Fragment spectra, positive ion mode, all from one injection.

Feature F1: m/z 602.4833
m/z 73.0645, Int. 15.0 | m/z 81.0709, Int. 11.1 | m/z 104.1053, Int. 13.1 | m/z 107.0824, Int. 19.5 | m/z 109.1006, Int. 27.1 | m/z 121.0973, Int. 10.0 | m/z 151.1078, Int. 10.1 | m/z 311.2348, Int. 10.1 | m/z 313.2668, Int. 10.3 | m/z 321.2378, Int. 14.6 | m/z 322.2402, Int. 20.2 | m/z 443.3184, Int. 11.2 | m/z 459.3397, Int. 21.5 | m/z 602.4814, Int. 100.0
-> Fragments with one fitting formula: 109.1006 C8H13+, 81.0709 C6H9+. No confident formula. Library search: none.

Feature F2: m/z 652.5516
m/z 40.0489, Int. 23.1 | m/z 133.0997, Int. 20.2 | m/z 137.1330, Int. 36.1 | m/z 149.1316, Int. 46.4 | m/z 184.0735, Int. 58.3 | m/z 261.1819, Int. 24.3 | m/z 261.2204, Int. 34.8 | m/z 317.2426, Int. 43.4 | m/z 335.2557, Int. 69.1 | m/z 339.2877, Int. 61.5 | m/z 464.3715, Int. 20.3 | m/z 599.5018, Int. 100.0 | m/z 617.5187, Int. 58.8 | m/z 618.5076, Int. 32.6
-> Fragments with one fitting formula: 137.1330 C10H17+. No confident formula. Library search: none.

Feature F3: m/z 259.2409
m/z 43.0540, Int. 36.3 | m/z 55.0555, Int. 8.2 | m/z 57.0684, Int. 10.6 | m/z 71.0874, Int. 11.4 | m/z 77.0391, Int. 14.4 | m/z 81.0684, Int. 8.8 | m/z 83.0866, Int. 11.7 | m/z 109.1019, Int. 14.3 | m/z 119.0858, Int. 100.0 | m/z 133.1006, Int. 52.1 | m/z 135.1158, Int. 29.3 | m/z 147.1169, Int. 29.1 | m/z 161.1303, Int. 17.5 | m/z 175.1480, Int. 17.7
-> Fragments with one fitting formula: 147.1169 C11H15+, 133.1006 C10H13+, 119.0858 C9H11+, 109.1019 C8H13+, 83.0866 C6H11+, 77.0391 C6H5+, 43.0540 C3H7+. Candidate ion formulas, none certain: C19H31+ 0.41. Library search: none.

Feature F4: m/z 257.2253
m/z 67.0554, Int. 32.3 | m/z 81.0696, Int. 54.8 (C6H9+) | m/z 93.0678, Int. 42.3 | m/z 105.0694, Int. 65.8 (C8H9+) | m/z 109.1018, Int. 100.0 (C8H13+) | m/z 121.1019, Int. 56.0 (C9H13+) | m/z 126.8314, Int. 19.4 | m/z 133.1000, Int. 72.1 (C10H13+) | m/z 135.1157, Int. 17.7 (C10H15+) | m/z 147.1163, Int. 53.3 (C11H15+) | m/z 149.1300, Int. 47.3 | m/z 161.1327, Int. 36.6 (C12H17+) | m/z 163.1479, Int. 32.2 (C12H19+) | m/z 187.1426, Int. 24.1
-> Tentative composition C19H29+. Estimated probability 0.55.

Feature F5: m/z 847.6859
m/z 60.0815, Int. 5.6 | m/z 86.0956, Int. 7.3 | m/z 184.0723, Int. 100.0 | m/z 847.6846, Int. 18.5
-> Fragments with one fitting formula: 86.0956 C5H12N+, 60.0815 C3H10N+. No confident formula. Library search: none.

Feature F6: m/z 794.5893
m/z 104.1061, Int. 4.3 (C5H14NO+) | m/z 119.0846, Int. 3.8 | m/z 184.0719, Int. 100.0 (C5H15NO4P+) | m/z 653.5472, Int. 21.3 (C36H78O7P+) | m/z 654.5523, Int. 4.9
-> Tentative composition C42H85NO10P+. Estimated probability 0.65.

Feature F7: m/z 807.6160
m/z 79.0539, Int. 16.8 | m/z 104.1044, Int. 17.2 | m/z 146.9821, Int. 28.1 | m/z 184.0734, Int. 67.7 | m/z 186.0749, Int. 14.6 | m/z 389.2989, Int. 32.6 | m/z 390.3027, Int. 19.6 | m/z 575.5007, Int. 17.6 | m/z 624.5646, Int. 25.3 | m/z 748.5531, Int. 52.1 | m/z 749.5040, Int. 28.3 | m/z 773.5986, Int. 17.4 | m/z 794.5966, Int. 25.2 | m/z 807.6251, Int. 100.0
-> Fragments with one fitting formula: 79.0539 C6H7+. No confident formula. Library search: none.

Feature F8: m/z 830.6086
m/z 184.0721, Int. 100.0 (C5H15NO4P+) | m/z 185.0747, Int. 17.2 | m/z 186.0762, Int. 5.8 | m/z 282.2718, Int. 3.9 | m/z 300.2894, Int. 3.4 | m/z 385.2719, Int. 37.5 | m/z 446.3365, Int. 19.9 (C24H49NO4P+) | m/z 650.6421, Int. 11.6 | m/z 668.6543, Int. 39.2 | m/z 669.6570, Int. 4.7 | m/z 689.5800, Int. 3.3 | m/z 771.4896, Int. 4.9
-> Tentative composition C49H85NO7P+. Estimated probability 0.81.

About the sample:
Organism or sample type: Homo sapiens
Acquired on: 6545 Q-TOF LC/MS
Dataset: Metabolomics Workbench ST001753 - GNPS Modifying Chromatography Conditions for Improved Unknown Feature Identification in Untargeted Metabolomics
Tags: GNPS
